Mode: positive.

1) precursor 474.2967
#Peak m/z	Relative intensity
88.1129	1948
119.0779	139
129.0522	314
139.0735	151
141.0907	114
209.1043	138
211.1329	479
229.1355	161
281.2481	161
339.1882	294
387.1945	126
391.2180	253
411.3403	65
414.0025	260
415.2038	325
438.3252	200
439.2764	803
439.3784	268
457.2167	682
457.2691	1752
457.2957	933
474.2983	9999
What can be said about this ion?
Losses from the precursor: NH3 to 457.2691. Low-mass fragments fit 88.1129 C5H14N+. Elutes at 49 s.

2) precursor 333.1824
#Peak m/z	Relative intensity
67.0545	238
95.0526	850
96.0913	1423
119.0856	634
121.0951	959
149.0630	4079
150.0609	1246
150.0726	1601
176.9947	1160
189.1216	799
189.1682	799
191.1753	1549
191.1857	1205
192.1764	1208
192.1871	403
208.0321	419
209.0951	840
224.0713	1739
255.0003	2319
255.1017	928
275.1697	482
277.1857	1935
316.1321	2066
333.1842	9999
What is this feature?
The ion is C18H30KO3+. This ion alone may not settle the call. Elutes at 47 s.

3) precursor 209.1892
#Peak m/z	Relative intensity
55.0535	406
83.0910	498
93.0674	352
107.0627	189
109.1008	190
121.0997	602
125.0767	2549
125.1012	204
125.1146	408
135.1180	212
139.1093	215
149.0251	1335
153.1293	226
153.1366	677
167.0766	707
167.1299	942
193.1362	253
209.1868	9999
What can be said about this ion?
Low-mass fragments fit 109.1008 C8H13+, 55.0535 C4H7+. Elutes at 49 s.

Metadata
Species: Homo sapiens
Study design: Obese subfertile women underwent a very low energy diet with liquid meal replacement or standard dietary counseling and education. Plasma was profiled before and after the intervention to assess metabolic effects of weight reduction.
Sample: material: plasma
Project: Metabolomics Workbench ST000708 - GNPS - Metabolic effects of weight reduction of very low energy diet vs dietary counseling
